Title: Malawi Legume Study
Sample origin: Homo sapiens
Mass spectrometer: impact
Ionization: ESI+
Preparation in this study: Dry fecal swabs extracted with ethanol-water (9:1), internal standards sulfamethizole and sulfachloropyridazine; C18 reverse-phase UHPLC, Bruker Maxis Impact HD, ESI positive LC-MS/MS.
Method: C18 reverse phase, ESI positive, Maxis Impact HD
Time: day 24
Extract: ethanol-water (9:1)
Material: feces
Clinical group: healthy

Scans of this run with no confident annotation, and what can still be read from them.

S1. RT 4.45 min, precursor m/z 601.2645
Main peaks, >20%: 299.140 [C17H19N2O3+],300.144,303.135 [C16H19N2O4+]
Other peaks, <20%: 211.123 [C14H15N2+],217.153,225.105,301.153,304.155 [C17H22NO4+],345.151,346.052,437.200,445.307,501.188 [C30H29O7+ (loss of C3H8N4)],509.067,516.284,547.904,552.237,599.354
Likely formula C33H36N4O7 ([M+H]+, ion C33H37N4O7+). Likely class: Tetrapyrroles and derivatives. This scan alone may not settle the call.

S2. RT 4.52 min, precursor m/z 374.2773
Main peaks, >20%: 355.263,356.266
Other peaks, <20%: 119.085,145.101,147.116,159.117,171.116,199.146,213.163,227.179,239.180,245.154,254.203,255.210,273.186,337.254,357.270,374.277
Low-mass fragments fit 159.117 C12H15+, 145.101 C11H13+. Formula: undetermined. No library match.

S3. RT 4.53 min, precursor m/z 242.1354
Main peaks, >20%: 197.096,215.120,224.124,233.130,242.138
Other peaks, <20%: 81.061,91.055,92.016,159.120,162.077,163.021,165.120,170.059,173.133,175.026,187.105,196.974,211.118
Losses from the precursor: H2O to 224.124. Formula: undetermined. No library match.

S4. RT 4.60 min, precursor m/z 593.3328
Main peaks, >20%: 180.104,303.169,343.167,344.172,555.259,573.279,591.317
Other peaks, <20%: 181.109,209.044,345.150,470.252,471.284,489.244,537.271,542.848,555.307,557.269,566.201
Likely formula C33H44N4O6 ([M+H]+, ion C33H45N4O6+). Some main peaks are unassigned, so the spectrum may be mixed.

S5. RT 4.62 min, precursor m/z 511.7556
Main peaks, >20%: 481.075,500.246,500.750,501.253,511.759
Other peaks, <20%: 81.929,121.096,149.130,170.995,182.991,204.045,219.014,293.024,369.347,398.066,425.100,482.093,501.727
Low-mass fragments fit 121.096 C4H13N2O2+. Formula: undetermined. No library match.

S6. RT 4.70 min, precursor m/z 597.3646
Main peaks, >20%: 180.101 [C10H14NO2+],305.186 [C17H25N2O3+]
Other peaks, <20%: 75.052,121.088,126.094,138.091,181.107,303.170 [C17H23N2O3+],304.174,306.192,307.190,345.169,470.264,555.258,556.281,573.274,595.350,597.365 [precursor]
Likely Stercobilinogen, CCC1C(=O)NC(Cc2[nH]c(Cc3[nH]c(CC4NC(=O)C(C)C4CC)c(C)c3CCC(=O)O)c(CCC(=O)O)c2C)C1C (C33H48N4O6, [M+H]+). Likely class: Tetrapyrroles and derivatives.
Ranked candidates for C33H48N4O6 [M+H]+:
- Stercobilinogen, CCC1C(=O)NC(Cc2[nH]c(Cc3[nH]c(CC4NC(=O)C(C)C4CC)c(C)c3CCC(=O)O)c(CCC(=O)O)c2C)C1C: 0.72
- none of these: 0.28

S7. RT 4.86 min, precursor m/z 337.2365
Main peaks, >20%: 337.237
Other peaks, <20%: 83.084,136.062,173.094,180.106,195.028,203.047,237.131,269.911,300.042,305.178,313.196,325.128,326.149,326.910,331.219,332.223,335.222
Ion formula probably C20H33O4+. This scan alone may not settle the call.

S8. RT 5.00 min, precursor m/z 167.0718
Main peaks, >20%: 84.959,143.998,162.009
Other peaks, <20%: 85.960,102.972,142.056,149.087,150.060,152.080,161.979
Ion formula probably C9H11O3+. This scan alone may not settle the call. Some main peaks are unassigned, so the spectrum may be mixed.

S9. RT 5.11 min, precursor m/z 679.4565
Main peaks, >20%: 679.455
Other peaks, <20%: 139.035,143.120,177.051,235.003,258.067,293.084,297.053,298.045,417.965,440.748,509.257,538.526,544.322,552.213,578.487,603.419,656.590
Ion formula probably C33H68NaO12+. Another ion of the same compound would help confirm this.

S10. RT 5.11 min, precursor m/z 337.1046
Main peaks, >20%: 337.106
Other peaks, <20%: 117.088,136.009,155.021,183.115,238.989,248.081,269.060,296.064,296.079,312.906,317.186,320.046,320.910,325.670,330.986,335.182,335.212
Ion formula probably C20H17O5+. This scan alone may not settle the call.

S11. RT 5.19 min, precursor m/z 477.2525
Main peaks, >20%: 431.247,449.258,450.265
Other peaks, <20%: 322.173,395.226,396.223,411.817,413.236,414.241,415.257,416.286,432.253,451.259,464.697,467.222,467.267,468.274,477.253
Losses from the precursor: CO to 449.258, CH2O2 to 431.247, CH2O2 + H2O to 413.236. Formula: undetermined. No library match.

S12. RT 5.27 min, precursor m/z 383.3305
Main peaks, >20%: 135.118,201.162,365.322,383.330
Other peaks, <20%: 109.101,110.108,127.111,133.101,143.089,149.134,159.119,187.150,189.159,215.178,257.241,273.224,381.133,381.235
Composition C27H43O+; not identified further.

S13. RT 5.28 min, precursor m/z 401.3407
Main peaks, >20%: 127.114,365.324,383.329 [C27H43O+ (loss of H2O)],384.337
Other peaks, <20%: 74.929,135.119,163.145,189.164 [C14H21+],189.801,201.164 [C15H21+],203.177,213.163 [C16H21+ (loss of C11H24O2)],323.253,367.003,377.003,399.174,399.300,401.346 [precursor]
Likely formula C27H44O2 ([M+H]+, ion C27H45O2+).
Ranked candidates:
- alfacalcidol, C=C1C(=CC=C2CCCC3(C)C2CCC3C(C)CCCC(C)C)CC(O)CC1O as [M+H]+: 0.33
- 7alpha,25-dihydroxycholesterol, CC(CCCC(C)(C)O)C1CCC2C3C(O)C=C4CC(O)CCC4(C)C3CCC12C as [M+H-H2O]+: 0.11
- cholesta-5,7-dien-3beta,25-diol, CC(CCCC(C)(C)O)C1CCC2C3=CC=C4CC(O)CCC4(C)C3CCC21C as [M+H]+: 0.08
- 3beta-hydroxy-5-cholesten-26-al, CC(C=O)CCCC(C)C1CCC2C3CC=C4CC(O)CCC4(C)C3CCC12C as [M+H]+: 0.07
- none of these: 0.41

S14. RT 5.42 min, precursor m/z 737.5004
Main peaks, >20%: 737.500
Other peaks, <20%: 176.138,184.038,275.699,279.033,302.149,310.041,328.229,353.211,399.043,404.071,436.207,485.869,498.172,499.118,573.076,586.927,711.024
Ion formula probably C36H74NaO13+. Another ion of the same compound would help confirm this.

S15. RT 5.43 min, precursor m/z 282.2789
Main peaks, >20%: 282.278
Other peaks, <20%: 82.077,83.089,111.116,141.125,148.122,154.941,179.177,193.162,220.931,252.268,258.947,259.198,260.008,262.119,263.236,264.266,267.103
Ion formula probably C18H36NO+.

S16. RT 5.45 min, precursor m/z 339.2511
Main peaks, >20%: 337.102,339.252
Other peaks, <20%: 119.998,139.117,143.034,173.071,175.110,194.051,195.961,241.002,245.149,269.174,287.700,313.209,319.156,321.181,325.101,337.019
Ion formula probably C18H36NaO4+. This scan alone may not settle the call.

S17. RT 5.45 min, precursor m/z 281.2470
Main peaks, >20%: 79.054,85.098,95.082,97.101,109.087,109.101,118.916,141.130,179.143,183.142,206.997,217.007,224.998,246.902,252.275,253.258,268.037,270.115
Ion formula probably C18H33O2+. Some main peaks are unassigned, so the spectrum may be mixed.

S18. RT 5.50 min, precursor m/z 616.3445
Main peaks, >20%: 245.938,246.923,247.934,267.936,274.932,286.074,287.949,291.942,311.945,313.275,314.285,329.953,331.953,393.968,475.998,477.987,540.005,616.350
Ion formula probably C27H55NO12P+. This scan alone may not settle the call.

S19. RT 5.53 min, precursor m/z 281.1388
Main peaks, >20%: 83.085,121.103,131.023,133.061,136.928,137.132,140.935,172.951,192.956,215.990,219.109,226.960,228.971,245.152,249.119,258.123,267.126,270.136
Ion formula probably C15H21O5+. This scan alone may not settle the call. Some main peaks are unassigned, so the spectrum may be mixed.

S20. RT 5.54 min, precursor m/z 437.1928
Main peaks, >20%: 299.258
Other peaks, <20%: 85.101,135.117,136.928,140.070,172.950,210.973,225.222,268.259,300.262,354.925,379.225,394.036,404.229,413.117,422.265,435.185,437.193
Ion formula probably C24H30NaO6+. This scan alone may not settle the call. Some main peaks are unassigned, so the spectrum may be mixed.

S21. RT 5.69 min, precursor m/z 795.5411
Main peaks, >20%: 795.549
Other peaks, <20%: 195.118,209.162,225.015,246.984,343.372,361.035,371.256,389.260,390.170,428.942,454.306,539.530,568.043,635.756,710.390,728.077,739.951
Ion formula probably C39H80NaO14+. Another ion of the same compound would help confirm this.

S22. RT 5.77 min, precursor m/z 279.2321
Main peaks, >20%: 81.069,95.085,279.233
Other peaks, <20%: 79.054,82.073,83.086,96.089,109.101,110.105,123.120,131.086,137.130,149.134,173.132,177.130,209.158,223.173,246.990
Composition C18H31O2+; not identified further.

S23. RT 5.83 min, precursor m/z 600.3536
Main peaks, >20%: 313.275 [C19H37O3+],546.320 [C34H44NO5+ (loss of 3 H2O)],547.323,564.325,582.351,600.347 [precursor]
Other peaks, <20%: 136.071,154.085 [C8H12NO2+],172.097 [C8H14NO3+],190.106,206.107,220.040,234.062 [C8H12NO7+],266.282,341.303 [C21H41O3+],393.032,516.320,565.332
Ion formula probably C34H50NO8+.
Ranked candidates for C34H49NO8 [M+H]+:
- CNCC1=CC2CC3(O)C(C)(CCC4C5(C=O)CCC(O)C6CCC(C(C)C)CC(C(O)C43O)C65O)C2C2=CC(=O)OC12: 0.15
- none of these: 0.85

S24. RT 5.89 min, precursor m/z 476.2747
Main peaks, >20%: 433.235 [C19H39NaO7P+ (loss of C2H5N)],476.278 [precursor]
Other peaks, <20%: 120.966,145.995,195.003 [C3H9NaO6P+],313.274 [C19H37O3+ (loss of C2H7NNaO4P)],314.279,335.275,339.289 [C19H40NaO3+ (loss of C2H4NO4P)],353.274,372.140,415.004,415.221 [C19H37NaO6P+ (loss of C2H7NO)],433.184,434.241,449.219,457.340,462.157
A weak lead: LPE 16:0, C21H44NO7P, [M+Na]+.

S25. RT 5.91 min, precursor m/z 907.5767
Main peaks, >20%: 313.277,454.294,455.294
Other peaks, <20%: 84.039,194.984,257.081,257.249 [C16H33O2+],313.247 [C17H33N2O3+],314.277,343.114,358.178,393.239,436.286,453.117,454.229,463.235,718.607,849.542 [C39H83N2O13P2+ (loss of C3H6O)]
Ion formula probably C42H89N2O14P2+.
